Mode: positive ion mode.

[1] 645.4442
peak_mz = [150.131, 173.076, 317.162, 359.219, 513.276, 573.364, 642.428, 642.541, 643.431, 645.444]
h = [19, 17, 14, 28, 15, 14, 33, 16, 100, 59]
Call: Best ion formula, uncertain: C42H62O3P+. Another ion of the same compound would help confirm this. tR 793 s.

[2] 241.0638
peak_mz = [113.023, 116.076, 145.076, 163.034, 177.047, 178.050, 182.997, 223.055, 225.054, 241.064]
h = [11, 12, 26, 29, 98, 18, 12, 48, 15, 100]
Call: Losses from the precursor: CH2O2 + H2O to 177.047. Ranked ion formulas (unconfirmed): C10H13N2O3S+ (61% of fragment height). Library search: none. tR 40 s.

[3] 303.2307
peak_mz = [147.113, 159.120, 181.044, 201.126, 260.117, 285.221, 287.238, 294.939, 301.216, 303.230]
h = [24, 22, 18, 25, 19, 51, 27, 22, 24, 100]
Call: Best ion formula, uncertain: C20H31O2+. Some main peaks are unassigned, so the spectrum may be mixed. tR 611 s.

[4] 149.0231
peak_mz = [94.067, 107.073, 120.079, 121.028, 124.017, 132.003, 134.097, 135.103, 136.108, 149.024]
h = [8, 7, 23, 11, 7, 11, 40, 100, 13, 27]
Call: Losses from the precursor: CO to 121.028. No confident formula. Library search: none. tR 122 s.

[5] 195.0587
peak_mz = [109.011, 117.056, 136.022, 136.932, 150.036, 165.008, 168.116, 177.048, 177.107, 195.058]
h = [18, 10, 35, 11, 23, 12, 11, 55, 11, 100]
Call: Ion C9H11N2OS+, likely [M+H]+ of C9H10N2OS; structure open. tR 112 s.

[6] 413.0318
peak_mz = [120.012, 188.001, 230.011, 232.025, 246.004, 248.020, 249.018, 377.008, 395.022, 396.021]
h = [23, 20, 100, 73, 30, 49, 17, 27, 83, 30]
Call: Losses from the precursor: H2O to 395.022, 2 H2O to 377.008. Ranked ion formulas (unconfirmed): C15H13N2O10S+ (93% of fragment height). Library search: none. tR 34 s.

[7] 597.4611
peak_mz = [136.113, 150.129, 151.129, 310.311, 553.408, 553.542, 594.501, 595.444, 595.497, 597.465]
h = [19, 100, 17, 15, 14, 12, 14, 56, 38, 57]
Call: Fragments with one fitting formula: 150.129 C10H16N+, 136.113 C9H14N+. No confident formula. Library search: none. tR 859 s.

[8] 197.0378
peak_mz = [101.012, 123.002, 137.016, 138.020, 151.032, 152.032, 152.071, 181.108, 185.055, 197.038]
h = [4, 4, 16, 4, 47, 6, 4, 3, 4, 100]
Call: Losses from the precursor: CH2O2 to 151.032, C2H4O2 to 137.016. Ranked ion formulas (unconfirmed): C8H9N2O2S+ (50% of fragment height); C9H10O3P+ (29% of fragment height). The first would be C8H8N2O2S as [M+H]+. Assuming C8H9N2O2S+: fragment formulas: 151.032 C7H7N2S+, 137.016 C6H5N2S+, 123.002 C5H3N2S+. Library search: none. tR 31 s.

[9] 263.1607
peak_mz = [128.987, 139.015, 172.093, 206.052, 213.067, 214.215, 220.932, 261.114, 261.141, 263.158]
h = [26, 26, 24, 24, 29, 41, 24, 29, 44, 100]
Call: No confident formula. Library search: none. tR 363 s.

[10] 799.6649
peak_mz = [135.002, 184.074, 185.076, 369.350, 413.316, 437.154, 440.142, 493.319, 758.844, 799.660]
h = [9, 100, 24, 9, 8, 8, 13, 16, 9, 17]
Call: A weak lead: SM 41:2;O2, C46H91N2O6P, [M+H]+. (p = 0.58). tR 709 s.

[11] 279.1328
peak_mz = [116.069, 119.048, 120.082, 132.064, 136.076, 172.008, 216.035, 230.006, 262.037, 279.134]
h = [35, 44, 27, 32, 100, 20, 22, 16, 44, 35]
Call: Fragments with one fitting formula: 132.064 C5H10NO3+, 116.069 C5H10NO2+. No confident formula. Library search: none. tR 54 s.

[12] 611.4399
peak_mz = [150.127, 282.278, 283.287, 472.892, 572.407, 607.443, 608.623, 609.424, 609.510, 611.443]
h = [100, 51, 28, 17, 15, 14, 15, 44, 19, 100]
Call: Ranked ion formulas (unconfirmed): C32H59N4O7+ (70% of fragment height). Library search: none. tR 847 s.

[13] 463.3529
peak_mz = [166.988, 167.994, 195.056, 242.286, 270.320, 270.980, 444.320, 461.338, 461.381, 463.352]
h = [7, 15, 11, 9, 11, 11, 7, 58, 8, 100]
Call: Ranked ion formulas (unconfirmed): C27H47N2O4+ (52% of fragment height). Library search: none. tR 844 s.

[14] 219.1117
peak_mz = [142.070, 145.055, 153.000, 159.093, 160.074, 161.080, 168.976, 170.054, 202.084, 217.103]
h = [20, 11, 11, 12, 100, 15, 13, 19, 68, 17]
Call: [M+H]+ of C12H14N2O2; best candidate, uncertain: 2-(1H-indol-3-ylmethylamino)propanoic acid, CC(NCc1c[nH]c2ccccc12)C(=O)O. Likely class: Indoles and derivatives. (p = 0.56). tR 189 s.
Candidates for C12H14N2O2 [M+H]+, with the chance of each: 0.56 2-(1H-indol-3-ylmethylamino)propanoic acid, CC(NCc1c[nH]c2ccccc12)C(=O)O; 0.44 not listed
Peak formulas, by exact mass: 202.084 C12H12NO2+; 160.074 C10H10NO+

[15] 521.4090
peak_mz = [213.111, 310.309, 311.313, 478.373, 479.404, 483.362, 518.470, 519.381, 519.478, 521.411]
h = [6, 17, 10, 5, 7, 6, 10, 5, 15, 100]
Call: Best ion formula, uncertain: C29H58KN2O3+. Another ion of the same compound would help confirm this. tR 859 s.

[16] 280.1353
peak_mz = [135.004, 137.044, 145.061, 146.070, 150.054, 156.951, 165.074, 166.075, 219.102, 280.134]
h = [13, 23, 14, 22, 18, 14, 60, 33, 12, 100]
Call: Best ion formula, uncertain: C15H22NO2S+. This scan alone may not settle the call. tR 262 s.

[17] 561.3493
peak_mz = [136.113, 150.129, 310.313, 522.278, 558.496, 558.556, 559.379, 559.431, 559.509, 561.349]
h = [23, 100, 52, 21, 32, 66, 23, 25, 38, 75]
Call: Fragments with one fitting formula: 150.129 C10H16N+, 136.113 C9H14N+. No confident formula. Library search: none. tR 862 s.

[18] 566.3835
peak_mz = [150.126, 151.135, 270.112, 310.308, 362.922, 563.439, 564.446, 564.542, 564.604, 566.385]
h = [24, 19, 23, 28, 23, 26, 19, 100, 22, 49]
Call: No confident formula. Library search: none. tR 838 s.

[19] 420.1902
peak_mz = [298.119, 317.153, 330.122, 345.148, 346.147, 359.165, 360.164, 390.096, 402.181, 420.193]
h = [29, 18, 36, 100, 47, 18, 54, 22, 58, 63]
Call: Ranked ion formulas (unconfirmed): C22H28F2N3OS+ (88% of fragment height). The first would be C22H27F2N3OS as [M+H]+. Assuming C22H28F2N3OS+: assigned ions: 402.181 C22H26F2N3S+, 346.147 C20H22F2NS+, 345.148 C21H23F2S+, 298.119 C14H18F2N3S+. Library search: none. tR 460 s.

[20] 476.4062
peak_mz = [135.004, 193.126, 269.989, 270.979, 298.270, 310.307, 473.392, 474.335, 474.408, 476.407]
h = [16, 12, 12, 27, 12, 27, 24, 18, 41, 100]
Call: Best ion formula, uncertain: C30H54NO3+. The call may need more than this one scan. tR 849 s.

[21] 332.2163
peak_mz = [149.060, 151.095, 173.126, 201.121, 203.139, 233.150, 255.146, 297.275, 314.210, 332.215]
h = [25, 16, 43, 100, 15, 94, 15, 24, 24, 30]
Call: Ranked ion formulas (unconfirmed): C15H30N3O5+ (75% of fragment height). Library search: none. tR 181 s.

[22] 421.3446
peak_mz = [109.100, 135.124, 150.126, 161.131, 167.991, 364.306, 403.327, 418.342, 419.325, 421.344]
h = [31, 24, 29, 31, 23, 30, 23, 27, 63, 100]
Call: Best ion formula, uncertain: C30H45O+. This scan alone may not settle the call. Some main peaks are unassigned, so the spectrum may be mixed. tR 856 s.

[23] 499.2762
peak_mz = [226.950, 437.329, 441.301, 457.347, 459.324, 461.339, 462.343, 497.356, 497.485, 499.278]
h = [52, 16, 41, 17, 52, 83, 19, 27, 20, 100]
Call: No confident formula. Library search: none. tR 820 s.

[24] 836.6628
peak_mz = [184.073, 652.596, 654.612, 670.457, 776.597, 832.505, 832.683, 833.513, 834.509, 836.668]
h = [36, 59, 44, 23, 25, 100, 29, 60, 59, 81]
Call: No confident formula. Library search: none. tR 767 s.

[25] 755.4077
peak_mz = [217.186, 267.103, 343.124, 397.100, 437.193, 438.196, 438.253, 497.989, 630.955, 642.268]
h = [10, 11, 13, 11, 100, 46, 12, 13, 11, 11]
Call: No confident formula. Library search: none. tR 485 s.

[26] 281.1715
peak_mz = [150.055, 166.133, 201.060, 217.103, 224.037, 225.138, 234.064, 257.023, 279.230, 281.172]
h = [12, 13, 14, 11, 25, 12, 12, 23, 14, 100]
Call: No confident formula. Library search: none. tR 522 s.

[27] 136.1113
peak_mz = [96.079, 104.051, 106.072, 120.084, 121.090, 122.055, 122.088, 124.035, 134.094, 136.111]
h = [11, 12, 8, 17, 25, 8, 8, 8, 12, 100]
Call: Best ion formula, uncertain: C9H14N+. tR 515 s.

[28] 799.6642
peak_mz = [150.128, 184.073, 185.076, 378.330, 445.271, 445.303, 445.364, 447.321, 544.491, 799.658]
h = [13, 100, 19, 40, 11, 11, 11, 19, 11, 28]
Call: Best ion formula, uncertain: C46H92N2O6P+. This scan alone may not settle the call. (p = 0.68). tR 772 s.
Peak formulas, by exact mass: 799.658 C46H92N2O6P+ precursor; 447.321 C24H48O5P+; 445.303 C24H46O5P+; 445.271 C23H42O6P+; 150.128 C10H16N+

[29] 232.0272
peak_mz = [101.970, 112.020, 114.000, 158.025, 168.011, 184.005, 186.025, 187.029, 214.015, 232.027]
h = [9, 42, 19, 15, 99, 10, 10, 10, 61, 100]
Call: Best ion formula, uncertain: C8H10NO5S+. (p = 0.59). tR 28 s.
Peak formulas, by exact mass: 232.027 C8H10NO5S+ precursor; 214.015 C8H8NO4S+; 184.005 C7H6NO3S+; 168.011 C7H6NO2S+; 158.025 C6H8NO2S+; 114.000 C4H4NOS+; 112.020 C5H6NS+

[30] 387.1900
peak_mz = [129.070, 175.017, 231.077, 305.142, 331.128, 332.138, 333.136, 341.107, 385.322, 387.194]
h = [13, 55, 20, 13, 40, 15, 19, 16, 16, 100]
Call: Best ion formula, uncertain: C21H27N2O5+. This scan alone may not settle the call. (p = 0.73). tR 471 s.
Candidates for C21H26N2O5 [M+H]+, with the chance of each: 0.25 C#CCCCCC(=O)NC(=O)CC(NC(=O)CCc1ccc(C)cc1)C(=O)O; 0.75 not listed
Peak formulas, by exact mass: 387.194 C21H27N2O5+ precursor; 331.128 C17H19N2O5+; 231.077 C12H11N2O3+; 129.070 C10H9+

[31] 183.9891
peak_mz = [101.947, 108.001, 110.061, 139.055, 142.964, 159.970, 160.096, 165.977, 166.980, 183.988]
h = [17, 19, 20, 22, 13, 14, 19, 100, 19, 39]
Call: Best ion formula, uncertain: C7H6NOS2+. Some main peaks are unassigned, so the spectrum may be mixed. tR 313 s.

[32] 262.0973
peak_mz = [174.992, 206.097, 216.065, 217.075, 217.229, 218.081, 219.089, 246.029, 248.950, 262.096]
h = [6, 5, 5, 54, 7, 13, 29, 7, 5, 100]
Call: Losses from the precursor: HNCO to 219.089, CH3NO to 217.075. No confident formula. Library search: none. tR 216 s.

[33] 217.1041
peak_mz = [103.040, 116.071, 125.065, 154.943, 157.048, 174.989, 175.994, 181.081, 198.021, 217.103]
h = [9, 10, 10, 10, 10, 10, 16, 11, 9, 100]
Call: Losses from the precursor: 2 H2O to 181.081. No confident formula. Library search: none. tR 44 s.

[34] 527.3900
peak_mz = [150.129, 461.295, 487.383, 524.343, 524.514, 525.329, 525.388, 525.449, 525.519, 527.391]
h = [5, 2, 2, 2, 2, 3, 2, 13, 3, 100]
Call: Fragments with one fitting formula: 150.129 C10H16N+. No confident formula. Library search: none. tR 783 s.

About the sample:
Organism or sample type: Streptococcus pneumoniae
MS platform: maXis
Material: biofilm extract
Study: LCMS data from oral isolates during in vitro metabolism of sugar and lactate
